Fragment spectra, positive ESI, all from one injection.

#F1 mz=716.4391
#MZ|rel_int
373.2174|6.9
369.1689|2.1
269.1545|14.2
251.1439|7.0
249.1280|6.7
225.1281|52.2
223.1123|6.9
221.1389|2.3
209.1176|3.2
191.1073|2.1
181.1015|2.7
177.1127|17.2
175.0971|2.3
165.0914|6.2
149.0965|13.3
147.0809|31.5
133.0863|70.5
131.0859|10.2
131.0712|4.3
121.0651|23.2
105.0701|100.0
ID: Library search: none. Ranked ion formulas (unconfirmed): C40H62NO10+ (100% of fragment height). Assuming C40H62NO10+: peaks explained: 373.2174 C26H29O2+, 269.1545 C18H21O2+, 251.1439 C18H19O+, 249.1280 C18H17O+, 225.1281 C16H17O+, 223.1123 C16H15O+, 165.0914 C10H13O2+, 149.0965 C10H13O+, 147.0809 C10H11O+, 131.0859 C10H11+, 131.0712 C6H11O3+, 121.0651 C8H9O+, 105.0701 C8H9+. RT = 5.6 min

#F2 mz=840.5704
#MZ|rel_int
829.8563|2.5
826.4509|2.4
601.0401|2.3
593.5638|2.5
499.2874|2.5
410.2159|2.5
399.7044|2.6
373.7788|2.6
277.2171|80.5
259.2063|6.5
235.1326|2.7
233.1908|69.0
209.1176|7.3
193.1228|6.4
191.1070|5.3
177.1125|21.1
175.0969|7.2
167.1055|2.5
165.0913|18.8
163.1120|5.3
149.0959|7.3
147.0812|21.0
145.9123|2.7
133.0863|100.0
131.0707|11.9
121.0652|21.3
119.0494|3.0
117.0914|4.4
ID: Ion C42H82NO15+, likely [M+NH4]+ of C42H78O15; structure open. RT = 5.6 min.
Structure candidates for C42H78O15 [M+NH4]+, most likely first: Triton X-100.14, CC(C)(C)CC(C)(C)c1ccc(OCCOCCOCCOCCOCCOCCOCCOCCOCCOCCOCCOCCOCCOCCO)cc1 0.45; CCCCCCCCc1ccc(OCCOCCOCCOCCOCCOCCOCCOCCOCCOCCOCCOCCOCCOCCO)cc1 0.15; none of these 0.40
Peak assignments: 277.2171 = C18H29O2+; 259.2063 = C18H27O+; 233.1908 = C16H25O+; 209.1176 = C12H17O3+; 193.1228 = C12H17O2+; 191.1070 = C12H15O2+; 177.1125 = C8H17O4+; 175.0969 = C8H15O4+; 165.0913 = C10H13O2+; 163.1120 = C11H15O+; 149.0959 = C10H13O+; 147.0812 = C10H11O+; 133.0863 = C6H13O3+; 131.0707 = C6H11O3+; 121.0652 = C8H9O+; 117.0914 = C6H13O2+

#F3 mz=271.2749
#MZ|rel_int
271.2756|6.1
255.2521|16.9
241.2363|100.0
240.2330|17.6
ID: Composition C16H35N2O+; not identified further. This scan alone may not settle the call. Some main peaks are unassigned, so the spectrum may be mixed. RT = 5.9 min

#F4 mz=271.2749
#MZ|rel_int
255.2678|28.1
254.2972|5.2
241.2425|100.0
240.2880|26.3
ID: Composition C16H35N2O+; not identified further. This scan alone may not settle the call. Some main peaks are unassigned, so the spectrum may be mixed. RT = 5.9 min

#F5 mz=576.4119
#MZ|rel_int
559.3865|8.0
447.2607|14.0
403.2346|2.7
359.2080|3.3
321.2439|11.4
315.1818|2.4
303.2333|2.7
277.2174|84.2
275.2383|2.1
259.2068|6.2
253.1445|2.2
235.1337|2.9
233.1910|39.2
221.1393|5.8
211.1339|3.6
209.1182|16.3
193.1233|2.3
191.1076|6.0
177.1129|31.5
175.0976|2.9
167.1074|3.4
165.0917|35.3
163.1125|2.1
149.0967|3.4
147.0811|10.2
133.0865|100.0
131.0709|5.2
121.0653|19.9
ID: [M+NH4]+ of C30H54O9; best candidate, uncertain: Anapoe-X-114, CC(C)(C)CC(C)(C)c1ccc(OCCOCCOCCOCCOCCOCCOCCOCCO)cc1. RT = 5.9 min.
Structure candidates for C30H54O9 [M+NH4]+, most likely first: Anapoe-X-114, CC(C)(C)CC(C)(C)c1ccc(OCCOCCOCCOCCOCCOCCOCCOCCO)cc1 0.61; none of these 0.39
Peak assignments: 559.3865 = C30H55O9+ loss of NH3; 447.2607 = C22H39O9+; 277.2174 = C18H29O2+; 259.2068 = C18H27O+; 233.1910 = C16H25O+; 221.1393 = C10H21O5+; 209.1182 = C12H17O3+; 191.1076 = C12H15O2+; 177.1129 = C8H17O4+; 165.0917 = C10H13O2+; 147.0811 = C10H11O+; 133.0865 = C6H13O3+; 131.0709 = C6H11O3+; 121.0653 = C8H9O+

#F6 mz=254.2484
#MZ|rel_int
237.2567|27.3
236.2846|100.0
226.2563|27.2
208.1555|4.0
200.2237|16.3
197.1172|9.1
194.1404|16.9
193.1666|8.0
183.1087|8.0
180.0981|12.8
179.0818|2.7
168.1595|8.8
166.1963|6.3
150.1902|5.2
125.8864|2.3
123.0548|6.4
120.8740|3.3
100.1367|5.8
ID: Composition C16H32NO+; not identified further. This scan alone may not settle the call. Some main peaks are unassigned, so the spectrum may be mixed. RT = 5.9 min

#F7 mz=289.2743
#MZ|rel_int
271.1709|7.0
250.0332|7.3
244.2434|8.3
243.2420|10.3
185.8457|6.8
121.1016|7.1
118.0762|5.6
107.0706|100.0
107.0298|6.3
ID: Ion C17H37O3+, likely [M+H]+ of C17H36O3; structure open. RT = 6.0 min.
Structure candidates for C17H36O3 [M+H]+, most likely first: 2-(2-tridecoxyethoxy)ethanol, CCCCCCCCCCCCCOCCOCCO 0.33; none of these 0.67
Peak assignments: 121.1016 = C9H13+; 107.0706 = C4H11O3+

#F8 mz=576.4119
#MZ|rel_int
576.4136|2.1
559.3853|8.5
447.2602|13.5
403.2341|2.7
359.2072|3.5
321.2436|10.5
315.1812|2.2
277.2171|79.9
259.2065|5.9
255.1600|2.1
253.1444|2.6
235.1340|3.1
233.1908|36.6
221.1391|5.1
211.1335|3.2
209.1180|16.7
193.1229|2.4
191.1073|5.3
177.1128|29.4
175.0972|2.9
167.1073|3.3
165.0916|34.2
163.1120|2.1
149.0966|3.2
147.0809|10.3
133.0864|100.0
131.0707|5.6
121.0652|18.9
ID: [M+NH4]+ of C30H54O9; best candidate, uncertain: Anapoe-X-114, CC(C)(C)CC(C)(C)c1ccc(OCCOCCOCCOCCOCCOCCOCCOCCO)cc1. RT = 6.0 min.
Structure candidates for C30H54O9 [M+NH4]+, most likely first: Anapoe-X-114, CC(C)(C)CC(C)(C)c1ccc(OCCOCCOCCOCCOCCOCCOCCOCCO)cc1 0.61; none of these 0.39
Peak assignments: 576.4136 = C30H58NO9+ precursor; 559.3853 = C30H55O9+ loss of NH3; 447.2602 = C22H39O9+; 277.2171 = C18H29O2+; 259.2065 = C18H27O+; 233.1908 = C16H25O+; 221.1391 = C10H21O5+; 209.1180 = C12H17O3+; 191.1073 = C12H15O2+; 177.1128 = C8H17O4+; 165.0916 = C10H13O2+; 147.0809 = C10H11O+; 133.0864 = C6H13O3+; 131.0707 = C6H11O3+; 121.0652 = C8H9O+

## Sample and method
Species: Homo sapiens
MS platform: LTQ Orbitrap Velos
Preparation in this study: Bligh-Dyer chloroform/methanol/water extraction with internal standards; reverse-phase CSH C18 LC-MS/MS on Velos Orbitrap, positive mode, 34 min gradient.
Treatment: SARS-CoV-2 infection (USA-WA1/2020)
Strain: HEK293T-ACE2
Material: cells
Time: 24 h
Data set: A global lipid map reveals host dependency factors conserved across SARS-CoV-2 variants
